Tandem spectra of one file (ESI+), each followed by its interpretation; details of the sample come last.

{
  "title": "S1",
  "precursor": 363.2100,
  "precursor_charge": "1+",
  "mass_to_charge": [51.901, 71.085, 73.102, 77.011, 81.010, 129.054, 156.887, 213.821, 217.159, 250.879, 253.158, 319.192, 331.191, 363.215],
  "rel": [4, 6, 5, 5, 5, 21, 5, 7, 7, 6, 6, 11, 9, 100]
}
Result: Small ions: 129.054 C6H9O3+, 71.085 C5H11+. It comes off at 5.0 min.

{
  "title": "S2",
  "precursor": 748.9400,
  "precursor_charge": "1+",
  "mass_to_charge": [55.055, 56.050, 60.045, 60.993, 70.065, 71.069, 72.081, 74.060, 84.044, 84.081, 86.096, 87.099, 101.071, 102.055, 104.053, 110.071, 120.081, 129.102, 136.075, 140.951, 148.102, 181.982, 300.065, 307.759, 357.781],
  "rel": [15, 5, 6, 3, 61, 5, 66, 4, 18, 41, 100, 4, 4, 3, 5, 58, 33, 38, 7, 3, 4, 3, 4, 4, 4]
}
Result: Small ions: 136.075 C8H10NO+, 129.102 C6H13N2O+, 120.081 C8H10N+, 110.071 C5H8N3+, 86.096 C5H12N+, 84.081 C5H10N+, 84.044 C4H6NO+, 72.081 C4H10N+, 70.065 C4H8N+, 60.045 C2H6NO+, 55.055 C4H7+. It comes off at 5.0 min.

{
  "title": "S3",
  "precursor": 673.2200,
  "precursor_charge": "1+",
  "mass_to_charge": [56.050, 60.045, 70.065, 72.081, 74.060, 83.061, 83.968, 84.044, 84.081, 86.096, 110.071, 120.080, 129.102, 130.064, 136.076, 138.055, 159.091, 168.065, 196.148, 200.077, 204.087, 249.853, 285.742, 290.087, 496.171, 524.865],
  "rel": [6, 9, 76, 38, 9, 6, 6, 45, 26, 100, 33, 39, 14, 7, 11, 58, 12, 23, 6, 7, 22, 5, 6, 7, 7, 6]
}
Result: Small ions: 168.065 C8H10NO3+, 159.091 C10H11N2+, 138.055 C7H8NO2+, 136.076 C8H10NO+, 130.064 C9H8N+, 129.102 C6H13N2O+, 120.080 C8H10N+, 110.071 C5H8N3+, 86.096 C5H12N+, 84.081 C5H10N+, 84.044 C4H6NO+, 83.061 C4H7N2+, 74.060 C3H8NO+, 72.081 C4H10N+, 70.065 C4H8N+, 60.045 C2H6NO+, 56.050 C3H6N+. It comes off at 5.3 min.

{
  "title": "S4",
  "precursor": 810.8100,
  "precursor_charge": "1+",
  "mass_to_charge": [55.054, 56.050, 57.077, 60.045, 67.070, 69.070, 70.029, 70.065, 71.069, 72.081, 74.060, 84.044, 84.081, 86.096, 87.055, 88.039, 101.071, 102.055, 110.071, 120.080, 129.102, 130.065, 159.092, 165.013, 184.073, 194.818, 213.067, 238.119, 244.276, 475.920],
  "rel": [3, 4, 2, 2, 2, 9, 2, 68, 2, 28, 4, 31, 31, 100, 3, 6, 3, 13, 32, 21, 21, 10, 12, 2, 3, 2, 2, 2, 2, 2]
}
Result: Small ions: 159.092 C10H11N2+, 130.065 C9H8N+, 129.102 C6H13N2O+, 120.080 C8H10N+, 110.071 C5H8N3+, 102.055 C4H8NO2+, 88.039 C3H6NO2+, 86.096 C5H12N+, 84.081 C5H10N+, 84.044 C4H6NO+, 72.081 C4H10N+, 70.065 C4H8N+, 69.070 C5H9+. It comes off at 5.4 min.

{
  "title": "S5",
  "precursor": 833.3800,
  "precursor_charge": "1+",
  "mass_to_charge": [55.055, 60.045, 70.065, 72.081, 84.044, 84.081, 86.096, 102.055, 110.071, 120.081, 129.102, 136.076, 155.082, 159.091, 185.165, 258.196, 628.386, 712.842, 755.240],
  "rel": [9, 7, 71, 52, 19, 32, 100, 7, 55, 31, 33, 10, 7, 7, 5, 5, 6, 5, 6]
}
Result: Small ions: 159.091 C10H11N2+, 155.082 C7H11N2O2+, 136.076 C8H10NO+, 129.102 C6H13N2O+, 120.081 C8H10N+, 110.071 C5H8N3+, 102.055 C4H8NO2+, 86.096 C5H12N+, 84.081 C5H10N+, 84.044 C4H6NO+, 72.081 C4H10N+, 70.065 C4H8N+, 60.045 C2H6NO+, 55.055 C4H7+. It comes off at 5.8 min.

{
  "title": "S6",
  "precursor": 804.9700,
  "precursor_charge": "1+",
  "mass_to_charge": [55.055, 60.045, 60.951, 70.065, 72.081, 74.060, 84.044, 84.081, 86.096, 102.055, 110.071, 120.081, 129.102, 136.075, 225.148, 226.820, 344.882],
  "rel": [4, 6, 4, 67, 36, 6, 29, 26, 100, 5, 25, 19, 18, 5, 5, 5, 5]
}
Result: Small ions: 136.075 C8H10NO+, 129.102 C6H13N2O+, 120.081 C8H10N+, 110.071 C5H8N3+, 102.055 C4H8NO2+, 86.096 C5H12N+, 84.081 C5H10N+, 84.044 C4H6NO+, 74.060 C3H8NO+, 72.081 C4H10N+, 70.065 C4H8N+, 60.045 C2H6NO+. It comes off at 6.0 min.

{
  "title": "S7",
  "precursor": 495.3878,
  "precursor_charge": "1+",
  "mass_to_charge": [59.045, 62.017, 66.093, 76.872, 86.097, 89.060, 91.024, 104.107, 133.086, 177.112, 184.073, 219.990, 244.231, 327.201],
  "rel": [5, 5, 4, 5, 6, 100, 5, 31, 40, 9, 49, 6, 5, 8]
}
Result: Small ions: 133.086 C6H13O3+, 104.107 C5H14NO+, 89.060 C4H9O2+, 86.097 C5H12N+. It comes off at 7.0 min.

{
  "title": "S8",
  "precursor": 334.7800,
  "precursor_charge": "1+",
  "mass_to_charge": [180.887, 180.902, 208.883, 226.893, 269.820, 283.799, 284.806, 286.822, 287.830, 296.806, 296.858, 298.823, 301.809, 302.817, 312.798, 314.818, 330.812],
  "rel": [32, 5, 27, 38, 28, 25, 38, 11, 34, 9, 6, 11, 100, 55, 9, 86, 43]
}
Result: Likely inorganic or metal-containing ion. Estimated probability 0.65. It comes off at 12.2 min.

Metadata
Species: Mus musculus
MS platform: Q Exactive
Preparation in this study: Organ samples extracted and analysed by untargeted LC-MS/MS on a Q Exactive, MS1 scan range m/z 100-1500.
This injection: sex: female; material: blood
Title: ABX 3D Mouse Plates 22-28
Keywords: 3DMouse
